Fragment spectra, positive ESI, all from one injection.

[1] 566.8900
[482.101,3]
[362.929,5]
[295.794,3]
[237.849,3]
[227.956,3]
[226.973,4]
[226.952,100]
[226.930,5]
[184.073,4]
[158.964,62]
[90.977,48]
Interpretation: Likely inorganic or metal-containing ion. Retention time: 9.9 min.

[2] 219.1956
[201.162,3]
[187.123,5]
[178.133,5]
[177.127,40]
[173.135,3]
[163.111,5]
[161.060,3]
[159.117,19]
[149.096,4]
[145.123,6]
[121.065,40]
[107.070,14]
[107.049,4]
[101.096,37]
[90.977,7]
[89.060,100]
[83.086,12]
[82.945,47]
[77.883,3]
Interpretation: Tentatively 1-[2-(2-butoxyethoxy)ethoxy]butane, CCCCOCCOCCOCCCC (C12H26O3, [M+H]+). This scan alone may not settle the call. Retention time: 9.9 min.
Peak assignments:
- 83.086 C6H11+
- 101.096 C6H13O+
- 107.070 C4H11O3+
- 145.123 C8H17O2+ (C4H10O lost)
Structure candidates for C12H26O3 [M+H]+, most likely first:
- 1-[2-(2-butoxyethoxy)ethoxy]butane, CCCCOCCOCCOCCCC (0.61)
- not listed (0.39)

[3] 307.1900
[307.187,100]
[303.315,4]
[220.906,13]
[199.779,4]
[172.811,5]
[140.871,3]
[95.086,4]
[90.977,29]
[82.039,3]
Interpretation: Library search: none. No formula scored well. Retention time: 9.9 min.

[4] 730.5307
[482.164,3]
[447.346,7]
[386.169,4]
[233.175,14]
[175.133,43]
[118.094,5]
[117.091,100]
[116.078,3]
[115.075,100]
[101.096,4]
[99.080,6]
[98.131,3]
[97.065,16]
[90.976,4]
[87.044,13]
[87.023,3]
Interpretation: C36H76NO13+; most likely C36H72O13 as [M+NH4]+. No structure assigned. Retention time: 9.9 min.
Peak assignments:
- 87.044 C4H7O2+
- 97.065 C6H9O+
- 99.080 C6H11O+
- 101.096 C6H13O+
- 115.075 C6H11O2+
- 117.091 C6H13O2+
- 175.133 C9H19O3+
- 233.175 C12H25O4+
Structure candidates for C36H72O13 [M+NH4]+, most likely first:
- CC(O)COC(C)COC(C)COC(C)COC(C)COC(C)COC(C)COC(C)COC(C)COC(C)COC(C)COCC1CO1 (in silico) (0.11)
- not listed (0.89)

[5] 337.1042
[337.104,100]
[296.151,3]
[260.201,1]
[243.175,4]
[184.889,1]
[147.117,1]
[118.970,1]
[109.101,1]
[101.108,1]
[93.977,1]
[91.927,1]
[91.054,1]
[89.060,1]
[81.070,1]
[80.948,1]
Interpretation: Best ion formula, uncertain: C18H18NaO5+. The call may need more than this one scan. Retention time: 9.9 min.

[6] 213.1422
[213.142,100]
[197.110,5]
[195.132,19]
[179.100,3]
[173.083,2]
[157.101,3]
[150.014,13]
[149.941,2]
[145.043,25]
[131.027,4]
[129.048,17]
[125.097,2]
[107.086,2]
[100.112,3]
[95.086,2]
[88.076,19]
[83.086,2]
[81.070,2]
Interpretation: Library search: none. No formula scored well. Mass differences fit H2O to 195.132. Retention time: 10.0 min.

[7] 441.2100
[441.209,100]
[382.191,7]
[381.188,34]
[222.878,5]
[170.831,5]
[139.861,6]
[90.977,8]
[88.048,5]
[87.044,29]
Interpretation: C20H34NaO9+; most likely C20H34O9 as [M+Na]+. No structure assigned. This scan alone may not settle the call. Retention time: 10.0 min.
Peak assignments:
- 87.044 C4H7O2+
- 381.188 C18H30NaO7+ (C2H4O2 lost)
- 441.209 C20H34NaO9+ (precursor)

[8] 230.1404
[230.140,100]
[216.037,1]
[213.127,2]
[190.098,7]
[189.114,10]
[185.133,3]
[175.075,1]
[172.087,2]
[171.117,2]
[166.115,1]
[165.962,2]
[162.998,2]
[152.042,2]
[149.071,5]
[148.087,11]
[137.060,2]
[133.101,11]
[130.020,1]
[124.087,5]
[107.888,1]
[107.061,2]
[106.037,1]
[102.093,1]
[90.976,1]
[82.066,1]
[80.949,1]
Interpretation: The ion is C12H16N5+. This scan alone may not settle the call. Retention time: 10.0 min.
Peak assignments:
- 82.066 C5H8N+
- 107.061 C6H7N2+
- 124.087 C6H10N3+
- 148.087 C8H10N3+ (C4H6N2 lost)
- 172.087 C10H10N3+ (C2H6N2 lost)
- 189.114 C10H13N4+ (C2H3N lost)
- 230.140 C12H16N5+ (precursor)

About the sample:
Source given for the study: environmental samples
Mass spectrometer: Q Exactive
Preparation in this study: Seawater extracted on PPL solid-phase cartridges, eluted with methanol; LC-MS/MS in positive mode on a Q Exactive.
Material: seawater dissolved organic matter
Method: positive mode
Extract: PPL solid-phase extraction
Dataset: Marine DOM Hawaii K-Bay Survey
Repository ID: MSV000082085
